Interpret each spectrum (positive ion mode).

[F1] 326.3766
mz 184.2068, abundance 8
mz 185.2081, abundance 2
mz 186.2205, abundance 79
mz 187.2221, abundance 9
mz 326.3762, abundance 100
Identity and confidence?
Tentatively Didecyl-dimethylammonium, CCCCCCCCCC[N+](C)(C)CCCCCCCCCC or a related isomer (C22H48N, [M]+). Class: Organonitrogen compounds. A better scan would help confirm this. Estimated probability 0.57. Retention time: 461 s.
Ranked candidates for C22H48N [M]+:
Didecyl-dimethylammonium, CCCCCCCCCC[N+](C)(C)CCCCCCCCCC: 57%
not listed: 43%

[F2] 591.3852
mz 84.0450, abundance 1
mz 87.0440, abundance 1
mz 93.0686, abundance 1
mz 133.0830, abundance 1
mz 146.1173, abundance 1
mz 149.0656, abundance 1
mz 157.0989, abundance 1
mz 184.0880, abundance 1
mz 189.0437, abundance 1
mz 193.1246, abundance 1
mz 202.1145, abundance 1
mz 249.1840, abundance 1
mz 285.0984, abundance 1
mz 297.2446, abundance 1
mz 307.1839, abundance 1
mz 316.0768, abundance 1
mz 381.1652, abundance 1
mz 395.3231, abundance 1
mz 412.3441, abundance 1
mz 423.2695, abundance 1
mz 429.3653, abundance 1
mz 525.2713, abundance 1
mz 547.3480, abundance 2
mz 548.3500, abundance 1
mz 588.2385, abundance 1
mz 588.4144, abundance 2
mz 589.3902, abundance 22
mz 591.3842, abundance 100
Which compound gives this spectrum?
Small ions: 87.0440 C4H7O2+, 84.0450 C4H6NO+. Retention time: 461 s.

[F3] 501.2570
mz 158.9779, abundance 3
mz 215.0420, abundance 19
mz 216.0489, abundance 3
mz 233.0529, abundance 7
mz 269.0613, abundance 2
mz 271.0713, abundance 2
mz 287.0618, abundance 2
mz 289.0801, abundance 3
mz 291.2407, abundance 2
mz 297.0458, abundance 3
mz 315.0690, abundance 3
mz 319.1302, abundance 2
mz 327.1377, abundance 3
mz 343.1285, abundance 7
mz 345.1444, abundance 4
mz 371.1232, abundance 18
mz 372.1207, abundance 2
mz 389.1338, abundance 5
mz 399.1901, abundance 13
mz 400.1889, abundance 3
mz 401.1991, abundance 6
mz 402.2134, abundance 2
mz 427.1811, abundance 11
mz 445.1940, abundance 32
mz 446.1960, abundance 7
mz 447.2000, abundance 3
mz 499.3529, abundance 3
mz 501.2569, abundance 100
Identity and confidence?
Tentative formulas, best first: C27H37N2O7+, score 0.17. Precursor loses C4H8 to 445.1940. Retention time: 464 s.

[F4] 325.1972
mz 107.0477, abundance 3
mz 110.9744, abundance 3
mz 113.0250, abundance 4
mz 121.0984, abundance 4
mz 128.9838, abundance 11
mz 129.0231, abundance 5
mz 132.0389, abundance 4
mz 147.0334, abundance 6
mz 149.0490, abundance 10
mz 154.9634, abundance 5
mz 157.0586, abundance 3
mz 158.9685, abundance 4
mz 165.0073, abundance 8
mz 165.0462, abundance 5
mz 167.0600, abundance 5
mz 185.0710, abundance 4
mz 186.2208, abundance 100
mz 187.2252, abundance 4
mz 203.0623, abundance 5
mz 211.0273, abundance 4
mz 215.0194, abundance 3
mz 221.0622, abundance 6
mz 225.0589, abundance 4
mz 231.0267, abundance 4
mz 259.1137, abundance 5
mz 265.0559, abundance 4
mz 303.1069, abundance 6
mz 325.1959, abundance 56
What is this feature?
Tentative composition C16H30NaO5+. Another ion of the same compound would help confirm this. Some main peaks are unassigned, so the spectrum may be mixed. Retention time: 466 s.

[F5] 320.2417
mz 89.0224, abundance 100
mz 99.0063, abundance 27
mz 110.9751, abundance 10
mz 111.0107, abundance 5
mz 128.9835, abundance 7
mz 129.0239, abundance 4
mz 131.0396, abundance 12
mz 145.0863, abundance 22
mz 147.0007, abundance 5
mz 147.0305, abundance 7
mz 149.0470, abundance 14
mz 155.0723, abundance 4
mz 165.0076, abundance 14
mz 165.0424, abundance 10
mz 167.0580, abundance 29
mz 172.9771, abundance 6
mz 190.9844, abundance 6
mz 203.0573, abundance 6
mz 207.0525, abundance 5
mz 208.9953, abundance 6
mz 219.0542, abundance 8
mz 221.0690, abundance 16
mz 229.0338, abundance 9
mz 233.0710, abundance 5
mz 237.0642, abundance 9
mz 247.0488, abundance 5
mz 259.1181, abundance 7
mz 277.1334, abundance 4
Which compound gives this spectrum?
Tentative composition C16H34NO5+. A better scan would help confirm this. Retention time: 467 s.

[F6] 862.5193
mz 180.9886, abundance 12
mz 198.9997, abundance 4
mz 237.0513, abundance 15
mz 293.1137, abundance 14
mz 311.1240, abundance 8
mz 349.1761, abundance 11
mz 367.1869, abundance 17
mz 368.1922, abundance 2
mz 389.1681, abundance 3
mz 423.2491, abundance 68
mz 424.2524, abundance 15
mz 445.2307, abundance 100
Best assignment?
Tentative composition C40H82NO14P2+. Another ion of the same compound would help confirm this. Estimated probability 0.66. Retention time: 469 s.

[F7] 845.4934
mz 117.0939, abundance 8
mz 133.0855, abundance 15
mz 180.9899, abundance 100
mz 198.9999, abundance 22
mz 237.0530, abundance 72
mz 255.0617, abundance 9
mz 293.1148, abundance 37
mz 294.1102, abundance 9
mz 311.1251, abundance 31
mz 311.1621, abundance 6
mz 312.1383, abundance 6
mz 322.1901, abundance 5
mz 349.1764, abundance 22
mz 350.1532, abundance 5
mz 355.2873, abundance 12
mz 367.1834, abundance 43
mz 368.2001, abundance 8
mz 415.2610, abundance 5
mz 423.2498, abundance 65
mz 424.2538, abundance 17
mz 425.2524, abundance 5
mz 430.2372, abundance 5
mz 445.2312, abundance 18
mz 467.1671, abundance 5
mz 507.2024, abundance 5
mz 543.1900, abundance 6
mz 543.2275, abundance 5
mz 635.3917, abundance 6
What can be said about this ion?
Peaks explained: 311.1251 C12H24O7P+, 237.0530 C15H9O3+, 180.9899 C4H6O6P+. Tentative composition C40H79O14P2+. Estimated probability 0.66. Retention time: 470 s.

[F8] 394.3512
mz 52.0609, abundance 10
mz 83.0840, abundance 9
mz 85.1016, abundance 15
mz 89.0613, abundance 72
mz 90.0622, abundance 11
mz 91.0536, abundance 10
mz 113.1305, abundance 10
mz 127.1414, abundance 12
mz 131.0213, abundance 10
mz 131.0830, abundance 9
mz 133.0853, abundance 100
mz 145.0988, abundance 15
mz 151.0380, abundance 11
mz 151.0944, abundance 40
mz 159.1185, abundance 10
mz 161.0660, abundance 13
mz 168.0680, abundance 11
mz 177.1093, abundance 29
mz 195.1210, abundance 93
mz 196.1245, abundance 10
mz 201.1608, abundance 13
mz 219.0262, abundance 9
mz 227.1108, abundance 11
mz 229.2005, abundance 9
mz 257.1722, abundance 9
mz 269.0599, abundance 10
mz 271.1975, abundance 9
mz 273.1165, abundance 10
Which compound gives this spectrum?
Main product ions: 91.0536 C7H7+, 85.1016 C6H13+. Tentative composition C21H48NO5+. Retention time: 470 s.

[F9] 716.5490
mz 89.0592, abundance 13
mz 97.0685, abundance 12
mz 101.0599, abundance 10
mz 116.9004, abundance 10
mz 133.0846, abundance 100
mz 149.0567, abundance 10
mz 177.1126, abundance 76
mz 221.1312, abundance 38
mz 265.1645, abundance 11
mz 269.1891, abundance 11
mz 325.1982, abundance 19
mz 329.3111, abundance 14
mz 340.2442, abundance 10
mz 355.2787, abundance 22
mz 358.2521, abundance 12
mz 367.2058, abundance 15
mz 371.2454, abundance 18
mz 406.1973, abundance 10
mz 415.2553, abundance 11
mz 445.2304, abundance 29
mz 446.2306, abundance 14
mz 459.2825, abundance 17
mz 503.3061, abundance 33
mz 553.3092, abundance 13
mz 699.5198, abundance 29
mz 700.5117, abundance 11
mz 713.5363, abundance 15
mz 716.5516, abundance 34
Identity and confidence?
Main product ions: 221.1312 C17H17+, 177.1126 C8H17O4+, 133.0846 C6H13O3+. Likely formula C36H74O12 ([M+NH4]+, ion C36H78NO12+). Estimated probability 0.74. Retention time: 472 s.
Ranked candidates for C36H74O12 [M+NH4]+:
CCCCCCCCCCCCCCOCCOCCOCCOCCOCCOCCOCCOCCOCCOCCOCCO: 11%
CCCCCCCCOCCOCCOCCOCCOCCOCCOCCOCCOCCOCCOCCOCCCCCC: 3%
not listed: 86%

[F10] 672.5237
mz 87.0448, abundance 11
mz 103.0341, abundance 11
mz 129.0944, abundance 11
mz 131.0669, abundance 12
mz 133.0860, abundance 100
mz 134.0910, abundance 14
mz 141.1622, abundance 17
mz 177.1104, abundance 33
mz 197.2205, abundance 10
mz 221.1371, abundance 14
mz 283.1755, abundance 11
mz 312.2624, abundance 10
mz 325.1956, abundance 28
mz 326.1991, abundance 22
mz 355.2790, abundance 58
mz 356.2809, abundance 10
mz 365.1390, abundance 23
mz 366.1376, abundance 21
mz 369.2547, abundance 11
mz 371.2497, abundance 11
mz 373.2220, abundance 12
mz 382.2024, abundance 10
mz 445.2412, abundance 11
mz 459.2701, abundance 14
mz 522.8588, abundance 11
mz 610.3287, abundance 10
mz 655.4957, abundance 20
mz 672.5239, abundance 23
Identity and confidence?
Fragment formulas: 655.4957 C34H71O11+, 133.0860 C6H13O3+. Tentative composition C34H74NO11+. Retention time: 473 s.

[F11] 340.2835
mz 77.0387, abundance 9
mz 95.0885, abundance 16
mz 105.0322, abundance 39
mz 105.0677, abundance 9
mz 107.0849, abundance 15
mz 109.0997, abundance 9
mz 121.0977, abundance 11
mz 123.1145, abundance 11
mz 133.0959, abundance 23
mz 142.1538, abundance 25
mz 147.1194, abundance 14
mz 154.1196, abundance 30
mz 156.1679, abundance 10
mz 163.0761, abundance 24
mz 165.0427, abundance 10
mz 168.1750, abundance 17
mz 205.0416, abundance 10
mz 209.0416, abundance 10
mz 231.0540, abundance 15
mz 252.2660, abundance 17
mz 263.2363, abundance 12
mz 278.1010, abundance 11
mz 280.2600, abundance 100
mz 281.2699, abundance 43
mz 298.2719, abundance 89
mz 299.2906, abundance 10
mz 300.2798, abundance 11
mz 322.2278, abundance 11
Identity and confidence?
Fragments: 298.2719 C18H36NO2+, 263.2363 C18H31O+, 168.1750 C11H22N+, 107.0849 C8H11+, 77.0387 C6H5+. Ion formula C20H38NO3+; adduct and structure open. Some main peaks are unassigned, so the spectrum may be mixed. Retention time: 474 s.

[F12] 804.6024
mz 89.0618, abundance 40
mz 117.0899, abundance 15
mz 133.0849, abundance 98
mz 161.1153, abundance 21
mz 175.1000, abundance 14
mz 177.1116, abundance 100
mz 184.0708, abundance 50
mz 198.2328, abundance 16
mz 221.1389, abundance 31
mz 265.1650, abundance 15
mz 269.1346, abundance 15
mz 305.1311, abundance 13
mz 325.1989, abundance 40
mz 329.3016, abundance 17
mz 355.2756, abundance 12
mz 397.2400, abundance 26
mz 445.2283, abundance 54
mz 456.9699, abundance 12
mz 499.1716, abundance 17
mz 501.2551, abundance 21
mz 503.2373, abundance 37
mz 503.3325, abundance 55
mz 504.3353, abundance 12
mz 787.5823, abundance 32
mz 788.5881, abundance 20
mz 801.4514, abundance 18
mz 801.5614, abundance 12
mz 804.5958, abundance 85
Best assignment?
Unknown. Retention time: 475 s.

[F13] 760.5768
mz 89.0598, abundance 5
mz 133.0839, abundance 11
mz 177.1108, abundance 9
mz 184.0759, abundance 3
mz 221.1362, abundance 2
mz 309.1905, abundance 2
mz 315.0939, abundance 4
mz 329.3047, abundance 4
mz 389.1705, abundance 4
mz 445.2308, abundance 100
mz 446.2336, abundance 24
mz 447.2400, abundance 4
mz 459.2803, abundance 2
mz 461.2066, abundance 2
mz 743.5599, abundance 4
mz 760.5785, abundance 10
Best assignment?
Main product ions: 329.3047 C20H41O3+, 177.1108 C8H17O4+, 89.0598 C4H9O2+. Likely formula C38H78O13 ([M+NH4]+, ion C38H82NO13+). Some main peaks are unassigned, so the spectrum may be mixed. Retention time: 476 s.

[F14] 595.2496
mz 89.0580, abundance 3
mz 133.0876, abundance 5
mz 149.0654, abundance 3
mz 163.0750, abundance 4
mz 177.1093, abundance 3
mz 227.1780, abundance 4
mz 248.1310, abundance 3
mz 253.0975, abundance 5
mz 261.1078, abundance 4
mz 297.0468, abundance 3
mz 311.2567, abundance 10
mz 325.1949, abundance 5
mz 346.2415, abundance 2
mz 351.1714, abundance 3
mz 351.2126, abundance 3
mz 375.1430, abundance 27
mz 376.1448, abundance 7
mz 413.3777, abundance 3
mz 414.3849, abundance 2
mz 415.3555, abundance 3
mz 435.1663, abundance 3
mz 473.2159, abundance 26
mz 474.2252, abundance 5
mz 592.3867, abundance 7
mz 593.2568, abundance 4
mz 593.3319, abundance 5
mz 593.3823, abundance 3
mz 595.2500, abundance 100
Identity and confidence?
Tentative composition C31H40NaO10+. A better scan would help confirm this. Estimated probability 0.78. Retention time: 476 s.

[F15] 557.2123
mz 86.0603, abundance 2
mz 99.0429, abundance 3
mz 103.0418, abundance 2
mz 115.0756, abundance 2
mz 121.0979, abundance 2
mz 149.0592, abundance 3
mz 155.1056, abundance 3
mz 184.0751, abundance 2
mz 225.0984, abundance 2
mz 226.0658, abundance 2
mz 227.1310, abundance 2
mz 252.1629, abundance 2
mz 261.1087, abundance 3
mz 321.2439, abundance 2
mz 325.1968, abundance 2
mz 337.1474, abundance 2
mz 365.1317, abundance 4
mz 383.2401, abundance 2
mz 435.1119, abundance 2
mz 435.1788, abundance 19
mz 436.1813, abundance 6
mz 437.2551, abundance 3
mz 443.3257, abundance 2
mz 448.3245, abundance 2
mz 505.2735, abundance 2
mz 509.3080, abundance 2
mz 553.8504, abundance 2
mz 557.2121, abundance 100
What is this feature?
Tentative composition C31H34NaO8+. A better scan would help confirm this. Retention time: 476 s.

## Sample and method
Species: Homo sapiens
Acquired on: maXis
Study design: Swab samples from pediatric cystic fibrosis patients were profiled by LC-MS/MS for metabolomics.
Clinical group: pediatric cystic fibrosis
Method: maXis LC-MS/MS
Study: Pediatric CF samples
Keywords: Cystic fibrosis, pediatric
